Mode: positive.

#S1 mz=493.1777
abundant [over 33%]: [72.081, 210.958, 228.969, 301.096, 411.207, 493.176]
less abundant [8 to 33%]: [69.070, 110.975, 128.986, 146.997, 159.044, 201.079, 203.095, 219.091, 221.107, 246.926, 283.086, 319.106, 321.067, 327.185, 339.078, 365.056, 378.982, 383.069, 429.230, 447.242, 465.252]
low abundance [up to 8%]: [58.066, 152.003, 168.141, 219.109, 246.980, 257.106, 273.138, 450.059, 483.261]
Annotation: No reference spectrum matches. Formula: undetermined. Small ions: 72.081 C4H10N+, 69.070 C5H9+. tR 211 s.

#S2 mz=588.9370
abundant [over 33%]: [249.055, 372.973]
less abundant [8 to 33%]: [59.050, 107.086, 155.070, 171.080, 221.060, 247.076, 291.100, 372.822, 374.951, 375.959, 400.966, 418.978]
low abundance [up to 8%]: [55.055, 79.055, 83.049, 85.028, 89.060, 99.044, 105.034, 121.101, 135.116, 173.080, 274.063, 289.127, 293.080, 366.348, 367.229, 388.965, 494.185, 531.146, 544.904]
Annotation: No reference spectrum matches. Formula: undetermined. Small ions: 155.070 C8H11O3+, 135.116 C10H15+, 121.101 C9H13+, 107.086 C8H11+, 99.044 C5H7O2+, 89.060 C4H9O2+, 85.028 C4H5O2+, 83.049 C5H7O+, 79.055 C6H7+, 59.050 C3H7O+. tR 310 s.

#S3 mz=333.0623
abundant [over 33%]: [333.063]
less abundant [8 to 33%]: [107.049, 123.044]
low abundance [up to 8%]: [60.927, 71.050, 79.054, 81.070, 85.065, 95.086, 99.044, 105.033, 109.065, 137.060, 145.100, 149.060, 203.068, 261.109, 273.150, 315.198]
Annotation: [M+Na]+ of C12H14N4O4S, probably Sulfadimethoxine, COc1cc(NS(=O)(=O)c2ccc(N)cc2)nc(OC)n1. Likely class: Benzene and substituted derivatives. This ion alone may not settle the call. tR 196 s.
Peak assignments: 71.050 C4H7O+; 79.054 C6H7+; 81.070 C6H9+; 85.065 C5H9O+; 95.086 C7H11+; 99.044 C5H7O2+; 105.033 C7H5O+; 107.049 C7H7O+; 109.065 C7H9O+; 123.044 C7H7O2+; 137.060 C8H9O2+; 149.060 C9H9O2+; 203.068 C10H12NaO3+; 333.063 precursor

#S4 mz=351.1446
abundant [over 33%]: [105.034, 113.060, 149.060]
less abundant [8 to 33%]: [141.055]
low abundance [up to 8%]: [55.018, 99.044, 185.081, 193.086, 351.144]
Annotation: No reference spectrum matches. Candidate ion formulas, none certain: C18H23O7+, score 0.52. Top candidate: [M+H]+ of C18H22O7. Assuming C18H23O7+: assigned ions: 193.086 C11H13O3+, 185.081 C9H13O4+, 149.060 C9H9O2+, 141.055 C7H9O3+, 113.060 C6H9O2+, 105.034 C7H5O+. tR 325 s.

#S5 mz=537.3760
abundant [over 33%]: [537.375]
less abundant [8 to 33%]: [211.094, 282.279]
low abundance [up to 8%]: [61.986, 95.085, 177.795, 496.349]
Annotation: Best ion formula, uncertain: C29H54NaO7+. tR 420 s.

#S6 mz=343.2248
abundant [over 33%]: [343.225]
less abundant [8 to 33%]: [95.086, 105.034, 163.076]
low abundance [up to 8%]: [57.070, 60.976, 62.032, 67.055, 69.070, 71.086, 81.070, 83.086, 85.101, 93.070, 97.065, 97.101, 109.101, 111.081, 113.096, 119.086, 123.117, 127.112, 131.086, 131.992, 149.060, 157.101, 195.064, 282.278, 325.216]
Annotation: Ion C20H32NaO3+, likely [M+Na]+ of C20H32O3; structure open. This ion alone may not settle the call. tR 315 s.
Peak assignments: 57.070 C4H9+; 67.055 C5H7+; 69.070 C5H9+; 71.086 C5H11+; 81.070 C6H9+; 83.086 C6H11+; 85.101 C6H13+; 93.070 C7H9+; 95.086 C7H11+; 97.065 C6H9O+; 97.101 C7H13+; 105.034 C7H5O+; 109.101 C8H13+; 111.081 C7H11O+; 113.096 C7H13O+; 119.086 C9H11+; 123.117 C9H15+; 127.112 C8H15O+; 131.086 C10H11+; 149.060 C9H9O2+; 157.101 C12H13+; 163.076 C10H11O2+; 343.225 precursor

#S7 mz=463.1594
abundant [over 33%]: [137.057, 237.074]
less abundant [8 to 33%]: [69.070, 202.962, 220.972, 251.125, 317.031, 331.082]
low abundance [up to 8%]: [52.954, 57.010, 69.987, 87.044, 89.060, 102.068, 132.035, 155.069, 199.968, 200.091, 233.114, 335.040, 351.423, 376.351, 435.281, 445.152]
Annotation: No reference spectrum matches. Formula: undetermined. Small ions: 89.060 C4H9O2+, 69.070 C5H9+. tR 194 s.

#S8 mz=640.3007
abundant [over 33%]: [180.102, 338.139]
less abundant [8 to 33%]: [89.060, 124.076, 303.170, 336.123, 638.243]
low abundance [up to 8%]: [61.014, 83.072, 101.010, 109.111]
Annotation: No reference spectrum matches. Formula: undetermined. Small ions: 124.076 C7H10NO+, 89.060 C4H9O2+. tR 229 s.

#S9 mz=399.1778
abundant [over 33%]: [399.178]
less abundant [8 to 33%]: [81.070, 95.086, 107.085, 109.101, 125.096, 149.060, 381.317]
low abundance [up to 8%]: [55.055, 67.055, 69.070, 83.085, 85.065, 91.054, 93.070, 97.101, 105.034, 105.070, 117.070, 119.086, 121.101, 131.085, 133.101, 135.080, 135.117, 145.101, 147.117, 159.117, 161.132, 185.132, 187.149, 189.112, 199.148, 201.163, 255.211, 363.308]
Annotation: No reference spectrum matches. Candidate ion formulas, none certain: C16H32O9P+, score 0.68; C21H28NaO6+, score 0.10. Top candidate: [M+H]+ of C16H31O9P. Assuming C16H32O9P+: peaks explained: 201.163 C15H21+, 199.148 C15H19+, 189.112 C9H17O4+, 185.132 C14H17+, 161.132 C12H17+, 159.117 C12H15+, 149.060 C9H9O2+, 147.117 C11H15+, 145.101 C11H13+, 135.117 C10H15+, 135.080 C9H11O+, 133.101 C10H13+, 131.085 C10H11+, 125.096 C8H13O+, 121.101 C9H13+, 119.086 C9H11+, 117.070 C9H9+, 109.101 C8H13+, 107.085 C8H11+, 105.070 C8H9+, 105.034 C7H5O+, 97.101 C7H13+, 95.086 C7H11+, 93.070 C7H9+, 91.054 C7H7+, 85.065 C5H9O+, 83.085 C6H11+, 81.070 C6H9+, 69.070 C5H9+, 67.055 C5H7+, 55.055 C4H7+. tR 272 s.

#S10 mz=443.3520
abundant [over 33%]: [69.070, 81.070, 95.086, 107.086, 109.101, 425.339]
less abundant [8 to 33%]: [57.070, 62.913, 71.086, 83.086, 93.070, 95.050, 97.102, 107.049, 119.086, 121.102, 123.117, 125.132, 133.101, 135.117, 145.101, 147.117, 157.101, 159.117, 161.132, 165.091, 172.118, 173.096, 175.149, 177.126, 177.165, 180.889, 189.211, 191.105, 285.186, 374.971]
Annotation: Ion C29H47O3+, likely [M+H]+ of C29H46O3; structure open. tR 417 s.
Chance of each structure for C29H46O3 [M+H]+: 5alpha,8alpha-epidioxysterol, CC(C)C(C)C1CC1C(C)C1CCC2C1(C)CCC1C23C=CC2(CC(O)CCC12C)OO3 6%; CCC(CCC(C)C1CCC2C1(C)CCC1C23C=CC2(CC(=O)CCC12C)OO3)C(C)C 5%; CC(=CC(C)C1CCC2C1(C)CCC1C23C=CC2(CC(O)CCC12C)OO3)C(C)C(C)C 4%; other 85%
Peak assignments: 57.070 C4H9+; 69.070 C5H9+; 71.086 C5H11+; 81.070 C6H9+; 83.086 C6H11+; 93.070 C7H9+; 95.050 C6H7O+; 95.086 C7H11+; 97.102 C7H13+; 107.049 C7H7O+; 107.086 C8H11+; 109.101 C8H13+; 119.086 C9H11+; 121.102 C9H13+; 123.117 C9H15+; 125.132 C9H17+; 133.101 C10H13+; 135.117 C10H15+; 145.101 C11H13+; 147.117 C11H15+; 157.101 C12H13+; 159.117 C12H15+; 165.091 C10H13O2+; 173.096 C12H13O+; 175.149 C13H19+; 177.165 C13H21+; 285.186 C19H25O2+

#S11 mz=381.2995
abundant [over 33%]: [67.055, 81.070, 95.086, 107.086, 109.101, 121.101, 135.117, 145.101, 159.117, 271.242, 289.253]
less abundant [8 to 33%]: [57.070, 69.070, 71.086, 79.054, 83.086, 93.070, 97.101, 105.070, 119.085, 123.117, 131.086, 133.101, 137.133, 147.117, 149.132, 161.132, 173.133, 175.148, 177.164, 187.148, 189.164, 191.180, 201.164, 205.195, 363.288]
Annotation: Ion C23H41O4+, likely [M+H]+ of C23H40O4; structure open. Likely class: Glycerolipids. tR 377 s.
Peak assignments: 57.070 C4H9+; 67.055 C5H7+; 69.070 C5H9+; 71.086 C5H11+; 79.054 C6H7+; 81.070 C6H9+; 83.086 C6H11+; 93.070 C7H9+; 95.086 C7H11+; 97.101 C7H13+; 105.070 C8H9+; 107.086 C8H11+; 109.101 C8H13+; 119.085 C9H11+; 121.101 C9H13+; 123.117 C9H15+; 131.086 C10H11+; 133.101 C10H13+; 135.117 C10H15+; 137.133 C10H17+; 145.101 C11H13+; 147.117 C11H15+; 149.132 C11H17+; 159.117 C12H15+; 161.132 C12H17+; 173.133 C13H17+; 175.148 C13H19+; 177.164 C13H21+; 187.148 C14H19+; 189.164 C14H21+; 191.180 C14H23+; 201.164 C15H21+; 205.195 C15H25+; 271.242 C20H31+; 289.253 C20H33O+ loss of C3H8O3

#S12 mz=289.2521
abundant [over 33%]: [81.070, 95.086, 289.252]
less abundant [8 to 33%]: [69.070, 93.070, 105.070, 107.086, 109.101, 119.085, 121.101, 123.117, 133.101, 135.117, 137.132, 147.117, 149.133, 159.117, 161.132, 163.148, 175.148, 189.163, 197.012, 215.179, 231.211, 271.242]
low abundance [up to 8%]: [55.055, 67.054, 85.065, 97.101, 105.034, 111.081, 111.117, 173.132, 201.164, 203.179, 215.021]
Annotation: Best ion formula, uncertain: C20H33O+. This scan alone may not settle the call. tR 319 s.
Peak assignments: 55.055 C4H7+; 67.054 C5H7+; 69.070 C5H9+; 81.070 C6H9+; 85.065 C5H9O+; 93.070 C7H9+; 95.086 C7H11+; 97.101 C7H13+; 105.034 C7H5O+; 105.070 C8H9+; 107.086 C8H11+; 109.101 C8H13+; 111.081 C7H11O+; 111.117 C8H15+; 119.085 C9H11+; 121.101 C9H13+; 123.117 C9H15+; 133.101 C10H13+; 135.117 C10H15+; 137.132 C10H17+; 147.117 C11H15+; 149.133 C11H17+; 159.117 C12H15+; 161.132 C12H17+; 163.148 C12H19+; 173.132 C13H17+; 175.148 C13H19+; 189.163 C14H21+; 201.164 C15H21+ loss of C5H12O; 203.179 C15H23+ loss of C5H10O; 215.179 C16H23+ loss of C4H10O; 231.211 C17H27+ loss of C3H6O; 271.242 C20H31+ loss of H2O; 289.252 precursor

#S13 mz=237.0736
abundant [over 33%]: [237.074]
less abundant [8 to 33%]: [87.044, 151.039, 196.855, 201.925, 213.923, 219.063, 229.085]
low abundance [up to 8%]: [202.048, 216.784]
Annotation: Best ion formula, uncertain: C10H14NaO5+. tR 62 s.
Peak assignments: 87.044 C4H7O2+; 151.039 C8H7O3+ loss of C2H7NaO2; 219.063 C10H12NaO4+ loss of H2O; 237.074 precursor

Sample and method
Organism: Homo sapiens
Instrument: Q Exactive
Sample metadata: method: C18 reverse phase, positive ESI, Q Exactive; treatment: bacteriophage therapy with antibiotics; time: day 9; material: feces swab; clinical group: Staphylococcus aureus device infection; extract: ethanol-water (9:1)
Study: Bacteriophage
